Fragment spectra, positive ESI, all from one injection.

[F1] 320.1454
    84.0450 Th, 8 C4H6NO+
    128.0708 Th, 100 C6H10NO2+
    129.0742 Th, 7
    130.0501 Th, 9 C5H8NO3+
    145.0971 Th, 5 C6H13N2O2+
    173.0922 Th, 27 C7H13N2O3+
    174.0763 Th, 12 C7H12NO4+
    191.1027 Th, 53 C7H15N2O4+
    192.1061 Th, 4
    257.1130 Th, 7 C11H17N2O5+
Assignment: Tentatively gamma-glutamyl-meso-diaminopimelic acid, NC(CCCC(NC(=O)CCC(N)C(=O)O)C(=O)O)C(=O)O or a related isomer (C12H21N3O7, [M+H]+). Observed at 664 s.
Chance of each structure for C12H21N3O7 [M+H]+: gamma-glutamyl-meso-diaminopimelic acid, NC(CCCC(NC(=O)CCC(N)C(=O)O)C(=O)O)C(=O)O (0.26); other (0.74)

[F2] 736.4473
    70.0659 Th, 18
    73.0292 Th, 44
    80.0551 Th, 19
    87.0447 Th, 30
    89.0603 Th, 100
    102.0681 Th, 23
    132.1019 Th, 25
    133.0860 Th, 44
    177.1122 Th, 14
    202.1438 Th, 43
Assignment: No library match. No formula scored well. By mass alone: 133.0860 C6H13O3+, 132.1019 C6H14NO2+, 89.0603 C4H9O2+, 87.0447 C4H7O2+. Commonly read as 133.0860 (polyethylene glycol unit), 89.0603 (polyethylene glycol unit), though other structures fit. Observed at 664 s.

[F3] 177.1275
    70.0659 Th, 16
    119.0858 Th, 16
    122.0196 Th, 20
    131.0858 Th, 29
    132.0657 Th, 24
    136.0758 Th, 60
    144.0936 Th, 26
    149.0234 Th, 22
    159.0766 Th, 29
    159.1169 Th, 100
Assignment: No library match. No formula scored well. Neutral losses: H2O to 159.1169, C2H6O to 131.0858. By mass alone: 159.1169 C12H15+, 131.0858 C10H11+, 119.0858 C9H11+. Observed at 665 s.

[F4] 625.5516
    70.0659 Th, 17 C4H8N+
    73.0292 Th, 53 C3H5O2+
    80.0551 Th, 23
    87.0447 Th, 28 C4H7O2+
    89.0603 Th, 100
    102.0680 Th, 23
    115.0869 Th, 56 C5H11N2O+
    124.0809 Th, 15
    133.0861 Th, 48
    177.1123 Th, 16
Assignment: Best ion formula, uncertain: C37H73N2O5+. The call may need more than this one scan. Observed at 665 s.

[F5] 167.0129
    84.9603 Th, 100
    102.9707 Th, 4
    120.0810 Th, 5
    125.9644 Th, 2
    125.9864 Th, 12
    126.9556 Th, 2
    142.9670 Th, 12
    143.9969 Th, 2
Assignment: Likely inorganic or metal-containing ion. Observed at 666 s.

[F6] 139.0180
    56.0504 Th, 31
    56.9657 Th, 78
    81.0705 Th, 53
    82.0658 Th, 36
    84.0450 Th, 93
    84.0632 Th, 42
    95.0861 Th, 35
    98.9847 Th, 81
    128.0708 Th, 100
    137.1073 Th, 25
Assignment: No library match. No formula scored well. Observed at 666 s.

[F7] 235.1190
    60.0453 Th, 6 C2H6NO+
    70.0659 Th, 8 C4H8N+
    84.0450 Th, 5 C4H6NO+
    106.0503 Th, 14
    110.0716 Th, 10 C5H8N3+
    193.9302 Th, 18
    200.0820 Th, 9 C11H10N3O+
    211.9407 Th, 5
    218.0925 Th, 11 C11H12N3O2+
    235.1190 Th, 100 C11H15N4O2+ precursor
Assignment: Composition C11H15N4O2+; not identified further. This scan alone may not settle the call. Observed at 667 s.

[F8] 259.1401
    70.0659 Th, 57 C4H8N+
    84.0814 Th, 17 C5H10N+
    115.0869 Th, 22 C5H11N2O+
    116.0709 Th, 100 C5H10NO2+
    129.1024 Th, 34 C6H13N2O+
    178.0863 Th, 14
    210.0873 Th, 16 C9H12N3O3+
    213.1235 Th, 21
    223.1078 Th, 31
    227.1139 Th, 43 C9H15N4O3+
Assignment: Best ion formula, uncertain: C10H19N4O4+. The call may need more than this one scan. Observed at 667 s.

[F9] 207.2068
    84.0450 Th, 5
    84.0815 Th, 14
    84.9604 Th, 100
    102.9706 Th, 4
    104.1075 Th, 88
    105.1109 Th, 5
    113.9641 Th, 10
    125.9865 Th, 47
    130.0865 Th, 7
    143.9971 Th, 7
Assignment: Best ion formula, uncertain: C10H27N2O2+. The call may need more than this one scan. Much of the strong signal is not assigned to this ion. Observed at 668 s.

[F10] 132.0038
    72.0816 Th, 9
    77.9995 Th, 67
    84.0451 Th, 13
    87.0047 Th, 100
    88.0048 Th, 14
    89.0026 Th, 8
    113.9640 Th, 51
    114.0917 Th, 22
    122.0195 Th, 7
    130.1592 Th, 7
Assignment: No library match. No formula scored well. Observed at 668 s.

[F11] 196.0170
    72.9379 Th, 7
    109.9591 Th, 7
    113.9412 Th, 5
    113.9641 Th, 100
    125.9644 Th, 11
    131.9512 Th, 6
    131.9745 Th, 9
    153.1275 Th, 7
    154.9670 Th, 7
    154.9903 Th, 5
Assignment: Likely inorganic or metal-containing ion. Observed at 669 s.

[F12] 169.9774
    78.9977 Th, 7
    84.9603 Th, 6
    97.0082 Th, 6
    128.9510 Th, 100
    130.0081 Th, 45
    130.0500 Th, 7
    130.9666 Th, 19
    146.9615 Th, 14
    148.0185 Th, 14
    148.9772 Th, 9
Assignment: Likely inorganic or metal-containing ion. Observed at 670 s.

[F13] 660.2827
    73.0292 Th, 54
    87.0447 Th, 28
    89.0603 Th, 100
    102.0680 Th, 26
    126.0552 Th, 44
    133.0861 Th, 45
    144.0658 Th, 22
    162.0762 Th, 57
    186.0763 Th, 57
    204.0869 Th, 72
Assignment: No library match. No formula scored well. By mass alone: 144.0658 C6H10NO3+, 133.0861 C6H13O3+, 126.0552 C6H8NO2+, 89.0603 C4H9O2+, 87.0447 C4H7O2+. Commonly read as 133.0861 (polyethylene glycol unit), 89.0603 (polyethylene glycol unit), though other structures fit. Observed at 672 s.

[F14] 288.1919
    70.0659 Th, 11 C4H8N+
    84.0815 Th, 3 C5H10N+
    116.0710 Th, 12 C5H10NO2+
    117.1026 Th, 7 C5H13N2O+
    127.0323 Th, 3
    132.0658 Th, 4 C5H10NO3+
    199.1080 Th, 4 C9H15N2O3+
    227.1143 Th, 9
    229.1189 Th, 3
    288.1919 Th, 100 C13H26N3O4+ precursor
Assignment: Best ion formula, uncertain: C13H26N3O4+. The call may need more than this one scan. Observed at 672 s.

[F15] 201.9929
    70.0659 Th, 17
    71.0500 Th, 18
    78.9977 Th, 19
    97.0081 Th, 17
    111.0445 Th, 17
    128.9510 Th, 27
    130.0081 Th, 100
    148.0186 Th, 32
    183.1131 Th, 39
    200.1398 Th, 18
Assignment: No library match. No formula scored well. Observed at 673 s.

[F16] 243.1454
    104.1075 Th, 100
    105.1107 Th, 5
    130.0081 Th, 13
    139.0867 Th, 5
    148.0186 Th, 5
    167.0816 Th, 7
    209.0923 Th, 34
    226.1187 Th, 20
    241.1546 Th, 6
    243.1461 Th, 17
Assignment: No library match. Ranked ion formulas (unconfirmed): C10H19N4O3+ (54% of fragment height). Top candidate: [M+H]+ of C10H18N4O3. Assuming C10H19N4O3+: main product ions: 226.1187 C10H16N3O3+, 167.0816 C8H11N2O2+, 139.0867 C7H11N2O+, 104.1075 C5H14NO+. Neutral losses: NH3 to 226.1187. Observed at 673 s.

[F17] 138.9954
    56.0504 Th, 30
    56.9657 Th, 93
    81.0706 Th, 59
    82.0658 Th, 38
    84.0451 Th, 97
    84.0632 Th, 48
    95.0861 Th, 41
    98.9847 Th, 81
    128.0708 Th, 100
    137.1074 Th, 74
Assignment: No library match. No formula scored well. Observed at 674 s.

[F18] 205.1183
    76.0401 Th, 15 C2H6NO2+
    84.0451 Th, 25 C4H6NO+
    84.0815 Th, 52 C5H10N+
    84.9604 Th, 20
    113.9641 Th, 100
    130.0501 Th, 31 C5H8NO3+
    130.0865 Th, 44 C6H12NO2+
    142.0500 Th, 17 C6H8NO3+
    149.0235 Th, 30
    205.1189 Th, 14 C8H17N2O4+ precursor
Assignment: Likely formula C8H16N2O4 ([M+H]+, ion C8H17N2O4+). Observed at 675 s.

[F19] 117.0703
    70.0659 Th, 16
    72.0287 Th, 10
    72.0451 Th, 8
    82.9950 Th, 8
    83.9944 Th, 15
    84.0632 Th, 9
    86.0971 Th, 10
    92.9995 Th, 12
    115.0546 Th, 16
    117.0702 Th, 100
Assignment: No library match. No formula scored well. By mass alone: 115.0546 C9H7+. Observed at 679 s.

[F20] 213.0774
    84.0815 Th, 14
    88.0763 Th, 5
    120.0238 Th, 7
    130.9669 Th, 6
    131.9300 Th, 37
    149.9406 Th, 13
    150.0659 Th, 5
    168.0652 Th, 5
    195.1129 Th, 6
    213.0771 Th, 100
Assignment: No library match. No formula scored well. Observed at 680 s.

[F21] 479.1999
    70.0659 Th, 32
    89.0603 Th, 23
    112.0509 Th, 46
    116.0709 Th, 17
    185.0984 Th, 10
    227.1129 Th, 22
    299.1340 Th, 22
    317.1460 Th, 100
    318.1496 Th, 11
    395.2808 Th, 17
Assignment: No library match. No formula scored well. By mass alone: 116.0709 C5H10NO2+, 112.0509 C4H6N3O+, 89.0603 C4H9O2+. Commonly read as 89.0603 (polyethylene glycol unit), though other structures fit. Observed at 680 s.

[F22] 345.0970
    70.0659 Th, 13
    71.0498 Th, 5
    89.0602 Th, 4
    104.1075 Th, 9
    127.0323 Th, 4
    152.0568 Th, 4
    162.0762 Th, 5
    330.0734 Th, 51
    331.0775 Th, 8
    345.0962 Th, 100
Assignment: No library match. No formula scored well. By mass alone: 104.1075 C5H14NO+, 89.0602 C4H9O2+, 71.0498 C4H7O+. Commonly read as 104.1075 (choline), though other structures fit. Observed at 680 s.

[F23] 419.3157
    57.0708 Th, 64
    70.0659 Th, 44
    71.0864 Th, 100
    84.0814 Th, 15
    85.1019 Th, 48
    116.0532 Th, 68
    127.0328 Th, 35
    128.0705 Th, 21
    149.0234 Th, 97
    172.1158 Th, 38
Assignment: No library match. No formula scored well. By mass alone: 149.0234 C8H5O3+, 128.0705 C6H10NO2+, 85.1019 C6H13+, 84.0814 C5H10N+. Commonly read as 149.0234 (phthalate), though other structures fit. Observed at 681 s.

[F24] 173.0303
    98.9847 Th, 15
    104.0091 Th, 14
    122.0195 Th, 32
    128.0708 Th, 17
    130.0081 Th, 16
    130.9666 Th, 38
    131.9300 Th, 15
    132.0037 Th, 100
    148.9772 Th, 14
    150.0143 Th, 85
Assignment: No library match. No formula scored well. Observed at 682 s.

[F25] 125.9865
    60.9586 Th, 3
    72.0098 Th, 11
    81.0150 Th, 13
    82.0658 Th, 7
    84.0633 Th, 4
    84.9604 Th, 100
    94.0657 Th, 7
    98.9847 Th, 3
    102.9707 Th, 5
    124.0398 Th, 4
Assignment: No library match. No formula scored well. Observed at 683 s.

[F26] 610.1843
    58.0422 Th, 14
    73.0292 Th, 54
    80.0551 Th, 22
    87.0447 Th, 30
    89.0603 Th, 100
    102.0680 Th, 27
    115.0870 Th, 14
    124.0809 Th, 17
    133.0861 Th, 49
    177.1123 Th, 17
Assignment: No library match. No formula scored well. By mass alone: 133.0861 C6H13O3+, 115.0870 C5H11N2O+, 89.0603 C4H9O2+, 87.0447 C4H7O2+. Commonly read as 133.0861 (polyethylene glycol unit), 89.0603 (polyethylene glycol unit), though other structures fit. Observed at 683 s.

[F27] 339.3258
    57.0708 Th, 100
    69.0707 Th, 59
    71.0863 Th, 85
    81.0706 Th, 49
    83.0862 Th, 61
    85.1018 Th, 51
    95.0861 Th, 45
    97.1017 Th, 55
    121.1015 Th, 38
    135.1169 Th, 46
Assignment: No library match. No formula scored well. By mass alone: 135.1169 C10H15+, 121.1015 C9H13+, 97.1017 C7H13+, 95.0861 C7H11+, 85.1018 C6H13+, 83.0862 C6H11+. Observed at 684 s.

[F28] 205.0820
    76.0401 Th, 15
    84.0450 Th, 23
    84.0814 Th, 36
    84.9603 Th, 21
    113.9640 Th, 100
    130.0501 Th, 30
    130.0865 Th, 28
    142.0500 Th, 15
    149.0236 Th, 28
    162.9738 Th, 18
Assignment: Best ion formula, uncertain: C7H13N2O5+. Observed at 684 s.

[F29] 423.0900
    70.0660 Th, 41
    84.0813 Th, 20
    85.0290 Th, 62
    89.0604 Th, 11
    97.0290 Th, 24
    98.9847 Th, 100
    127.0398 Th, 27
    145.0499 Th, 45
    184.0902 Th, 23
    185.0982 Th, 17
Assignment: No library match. No formula scored well. Neutral losses: C12H20O10 to 98.9847. By mass alone: 145.0499 C6H9O4+, 127.0398 C6H7O3+, 97.0290 C5H5O2+, 89.0604 C4H9O2+, 85.0290 C4H5O2+, 84.0813 C5H10N+. Commonly read as 84.0813 (lysine or pipecolate immonium), though other structures fit. Observed at 685 s.

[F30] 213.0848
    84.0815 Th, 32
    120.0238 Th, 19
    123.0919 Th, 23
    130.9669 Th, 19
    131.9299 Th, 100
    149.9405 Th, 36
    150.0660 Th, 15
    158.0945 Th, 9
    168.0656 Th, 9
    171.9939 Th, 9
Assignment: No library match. No formula scored well. By mass alone: 84.0815 C5H10N+. Commonly read as 84.0815 (lysine or pipecolate immonium), though other structures fit. Observed at 685 s.

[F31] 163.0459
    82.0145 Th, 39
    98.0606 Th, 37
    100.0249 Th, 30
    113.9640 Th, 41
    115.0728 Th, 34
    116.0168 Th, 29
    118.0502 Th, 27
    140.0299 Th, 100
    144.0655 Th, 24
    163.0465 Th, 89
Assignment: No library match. No formula scored well. By mass alone: 118.0502 C4H8NO3+. Observed at 686 s.

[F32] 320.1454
    84.0450 Th, 7 C4H6NO+
    116.0709 Th, 5 C5H10NO2+
    128.0708 Th, 100 C6H10NO2+
    130.0501 Th, 9 C5H8NO3+
    144.0655 Th, 6 C6H10NO3+
    145.0973 Th, 5 C6H13N2O2+
    173.0923 Th, 29 C7H13N2O3+
    174.0762 Th, 14 C7H12NO4+
    191.1027 Th, 57 C7H15N2O4+
    257.1130 Th, 7 C11H17N2O5+
Assignment: Tentatively gamma-glutamyl-meso-diaminopimelic acid, NC(CCCC(NC(=O)CCC(N)C(=O)O)C(=O)O)C(=O)O or a related isomer (C12H21N3O7, [M+H]+). Observed at 687 s.
Chance of each structure for C12H21N3O7 [M+H]+: gamma-glutamyl-meso-diaminopimelic acid, NC(CCCC(NC(=O)CCC(N)C(=O)O)C(=O)O)C(=O)O (0.26); other (0.74)

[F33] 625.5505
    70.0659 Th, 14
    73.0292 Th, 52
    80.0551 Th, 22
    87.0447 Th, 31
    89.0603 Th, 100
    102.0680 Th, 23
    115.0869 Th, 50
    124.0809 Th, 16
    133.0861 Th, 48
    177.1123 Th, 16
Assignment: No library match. No formula scored well. By mass alone: 133.0861 C6H13O3+, 115.0869 C5H11N2O+, 89.0603 C4H9O2+, 87.0447 C4H7O2+. Commonly read as 133.0861 (polyethylene glycol unit), 89.0603 (polyethylene glycol unit), though other structures fit. Observed at 687 s.

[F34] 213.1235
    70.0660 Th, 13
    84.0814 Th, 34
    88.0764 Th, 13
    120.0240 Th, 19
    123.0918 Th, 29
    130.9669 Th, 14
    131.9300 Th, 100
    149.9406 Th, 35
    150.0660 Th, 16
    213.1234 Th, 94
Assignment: Best ion formula, uncertain: C10H17N2O3+. The call may need more than this one scan. Observed at 687 s.

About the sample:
Species: Streptomyces nojiriensis
MS platform: Q Exactive HF
Preparation in this study: Culture extract analysed by LC-MS/MS on a Q Exactive HF; HPLC with UV detection at 310 and 420 nm; molecular networking on GNPS.
Genome: CP071139
Strain: JCM 3382
Genotype: wild type
Material: culture extract
Study: LC-MS/MS analaysis of Streptomyces nojiriensis JCM 3382 for secondary metabolite screening
